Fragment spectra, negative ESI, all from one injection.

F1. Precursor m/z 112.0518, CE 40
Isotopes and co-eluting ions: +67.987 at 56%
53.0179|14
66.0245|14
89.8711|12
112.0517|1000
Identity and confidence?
C4H6N3O-; most likely C4H7N3O as [M-H]-. No structure assigned. Eluted at 681 s.

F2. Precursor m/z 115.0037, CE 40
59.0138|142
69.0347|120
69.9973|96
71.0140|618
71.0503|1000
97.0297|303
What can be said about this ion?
C4H3O4-; most likely C4H4O4 as [M-H]-. No structure assigned. The spectrum may be mixed. Eluted at 683 s.

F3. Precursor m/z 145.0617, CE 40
55.9063|44
59.0136|114 [C2H3O2- acetate or sugar cross-ring ion]
61.9878|44
74.0250|85 [C2H4NO2- glycinate]
83.0505|190
84.0456|76 [C4H6NO- (loss of CH3NO2)]
87.0091|597 [C3H3O3- (loss of C2H6N2)]
99.0815|94
101.0609|63
101.0719|68 [C4H9N2O- (loss of CO2)]
102.0561|1000 [C4H8NO2- (loss of HNCO)]
109.0406|210 [C5H5N2O- (loss of 2 H2O)]
125.0354|77
127.0415|98
127.0513|348 [C5H7N2O2- (loss of H2O)]
128.0356|644 [C5H6NO3- (loss of NH3)]
145.0621|360 [C5H9N2O3- (precursor)]
Identity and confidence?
Likely Glutamine, NC(=O)CCC(N)C(=O)O (C5H10N2O3, [M-H]-). Likely class: Carboxylic acids and derivatives. Eluted at 686 s.
Structure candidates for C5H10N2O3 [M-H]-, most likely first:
  Glutamine, NC(=O)CCC(N)C(=O)O (81%)
  other (19%)

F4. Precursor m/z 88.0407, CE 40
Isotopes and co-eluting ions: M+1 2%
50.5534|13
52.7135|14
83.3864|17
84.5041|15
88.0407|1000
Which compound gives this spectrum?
Best ion formula, uncertain: C3H6NO2-. May be an in-source fragment. Eluted at 688 s.

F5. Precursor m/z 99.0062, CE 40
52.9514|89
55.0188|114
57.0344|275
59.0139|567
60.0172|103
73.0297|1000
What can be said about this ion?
By mass alone: 59.0139 C2H3O2-. Eluted at 688 s.

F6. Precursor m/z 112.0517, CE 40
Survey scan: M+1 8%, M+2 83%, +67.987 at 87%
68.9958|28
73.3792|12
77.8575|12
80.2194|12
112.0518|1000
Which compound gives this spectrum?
Best ion formula, uncertain: C4H6N3O-. This scan alone may not settle the call. Eluted at 693 s.

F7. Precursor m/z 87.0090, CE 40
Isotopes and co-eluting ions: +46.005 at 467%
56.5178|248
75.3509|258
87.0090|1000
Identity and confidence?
Best ion formula, uncertain: C3H3O3-. This scan alone may not settle the call. Eluted at 695 s.

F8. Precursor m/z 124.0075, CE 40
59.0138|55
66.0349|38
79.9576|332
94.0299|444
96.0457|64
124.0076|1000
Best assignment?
Ion formula C2H6NO3S-; adduct and structure open. The spectrum may be mixed. Eluted at 696 s.

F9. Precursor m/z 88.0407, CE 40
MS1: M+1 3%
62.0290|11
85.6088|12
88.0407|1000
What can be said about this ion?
Best ion formula, uncertain: C3H6NO2-. May be an in-source fragment. Eluted at 700 s.

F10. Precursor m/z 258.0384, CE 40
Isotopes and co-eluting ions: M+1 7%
59.0137|54 [C2H3O2-]
78.9593|1000 [O3P-]
96.9697|68 [H2O4P-]
171.0067|986 [C3H8O6P- (loss of C3H5NO2)]
Identity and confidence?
Tentatively glycero-3-phosphoserine, NC(COP(=O)(O)OCC(O)CO)C(=O)O (C6H14NO8P, [M-H]-). Likely class: Glycerophospholipids. Eluted at 701 s.
Structure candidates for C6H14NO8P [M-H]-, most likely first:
  glycero-3-phosphoserine, NC(COP(=O)(O)OCC(O)CO)C(=O)O (64%)
  NC(COP(=O)(O)OC(CO)CO)C(=O)O (5%)
  other (31%)

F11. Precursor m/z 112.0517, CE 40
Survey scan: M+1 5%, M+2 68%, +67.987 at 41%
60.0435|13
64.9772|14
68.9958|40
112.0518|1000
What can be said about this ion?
Ion formula C4H6N3O-; adduct and structure open. Eluted at 705 s.

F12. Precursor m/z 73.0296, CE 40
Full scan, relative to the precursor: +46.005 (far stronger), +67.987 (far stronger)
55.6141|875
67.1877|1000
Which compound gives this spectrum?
Best ion formula, uncertain: C3H5O2-. This scan alone may not settle the call. Some main peaks are unassigned, so the spectrum may be mixed. Eluted at 705 s.

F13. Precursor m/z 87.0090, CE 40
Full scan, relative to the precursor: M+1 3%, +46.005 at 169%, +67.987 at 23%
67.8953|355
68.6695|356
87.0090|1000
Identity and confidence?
Best ion formula, uncertain: C3H3O3-. This scan alone may not settle the call. Eluted at 708 s.

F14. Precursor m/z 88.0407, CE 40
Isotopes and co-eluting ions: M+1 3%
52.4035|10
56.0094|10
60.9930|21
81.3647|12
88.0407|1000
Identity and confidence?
Best ion formula, uncertain: C3H6NO2-. This scan alone may not settle the call. Eluted at 711 s.

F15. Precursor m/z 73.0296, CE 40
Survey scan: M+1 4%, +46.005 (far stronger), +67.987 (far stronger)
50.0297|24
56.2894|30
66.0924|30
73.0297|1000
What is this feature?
Ion formula C3H5O2-; adduct and structure open. May be an in-source fragment. Eluted at 715 s.

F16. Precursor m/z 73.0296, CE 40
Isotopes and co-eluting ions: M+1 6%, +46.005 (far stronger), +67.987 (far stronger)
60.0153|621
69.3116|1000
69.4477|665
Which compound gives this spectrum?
Ion formula C3H5O2-; adduct and structure open. May be an in-source fragment. Some main peaks are unassigned, so the spectrum may be mixed. Eluted at 717 s.

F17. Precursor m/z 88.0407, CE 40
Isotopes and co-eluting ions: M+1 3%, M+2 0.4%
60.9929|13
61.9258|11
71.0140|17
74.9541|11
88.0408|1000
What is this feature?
Ion formula C3H6NO2-; adduct and structure open. May be an in-source fragment. Eluted at 723 s.

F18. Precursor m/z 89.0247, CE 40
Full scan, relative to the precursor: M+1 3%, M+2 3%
59.0138|48 [C2H3O2- (loss of CH2O)]
60.9398|21
60.9931|38 [CHO3- (loss of C2H4)]
65.9580|21
71.0138|27 [C3H3O2- (loss of H2O)]
74.1029|20
89.0248|1000 [C3H5O3- (precursor)]
Annotation?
C3H5O3-; most likely C3H6O3 as [M-H]-. No structure assigned. Eluted at 727 s.
Structure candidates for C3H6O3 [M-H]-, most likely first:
  3-hydroxypropionic acid, O=C(O)CCO (39%)
  Dihydroxyacetone, O=C(CO)CO (14%)
  oxetane-2,2-diol, OC1(O)CCO1 (3%)
  other (44%)

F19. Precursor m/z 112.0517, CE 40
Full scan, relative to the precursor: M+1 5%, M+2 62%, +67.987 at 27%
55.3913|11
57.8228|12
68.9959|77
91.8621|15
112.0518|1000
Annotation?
C4H6N3O-; most likely C4H7N3O as [M-H]-. No structure assigned. Eluted at 729 s.

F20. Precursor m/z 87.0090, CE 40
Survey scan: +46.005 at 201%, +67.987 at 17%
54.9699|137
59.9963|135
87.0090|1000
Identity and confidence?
Best ion formula, uncertain: C3H3O3-. This scan alone may not settle the call. Eluted at 732 s.

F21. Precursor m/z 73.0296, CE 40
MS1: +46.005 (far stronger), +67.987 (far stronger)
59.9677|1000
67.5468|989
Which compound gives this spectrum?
Best ion formula, uncertain: C3H5O2-. This scan alone may not settle the call. Eluted at 734 s.

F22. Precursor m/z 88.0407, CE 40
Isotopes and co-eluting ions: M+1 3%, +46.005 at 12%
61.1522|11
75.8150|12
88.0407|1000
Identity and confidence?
Best ion formula, uncertain: C3H6NO2-. This scan alone may not settle the call. Eluted at 736 s.

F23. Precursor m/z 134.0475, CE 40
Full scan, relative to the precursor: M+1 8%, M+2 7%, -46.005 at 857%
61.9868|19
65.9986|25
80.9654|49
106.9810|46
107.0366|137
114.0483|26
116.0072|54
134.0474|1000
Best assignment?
Ion formula C5H4N5-; adduct and structure open. Eluted at 736 s.

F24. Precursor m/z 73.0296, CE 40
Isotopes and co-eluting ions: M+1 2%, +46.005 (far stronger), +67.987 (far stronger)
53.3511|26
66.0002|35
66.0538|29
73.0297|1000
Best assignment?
Ion formula C3H5O2-; adduct and structure open. May be an in-source fragment. Eluted at 739 s.

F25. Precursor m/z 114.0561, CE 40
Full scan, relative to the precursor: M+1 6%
71.0140|33 [C3H3O2- (loss of C2H5N)]
71.0504|53 [C4H7O- (loss of HNCO)]
82.9302|24
99.0896|23
114.0561|1000 [C5H8NO2- (precursor)]
Identity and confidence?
C5H8NO2-; most likely C5H9NO2 as [M-H]-. No structure assigned. Eluted at 743 s.

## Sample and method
Source: Mus musculus
MS platform: Thermo Q Exactive Plus Orbitrap
Treatment: untreated
Material: bone marrow-derived macrophages
Genotype: ApoE knockout
Data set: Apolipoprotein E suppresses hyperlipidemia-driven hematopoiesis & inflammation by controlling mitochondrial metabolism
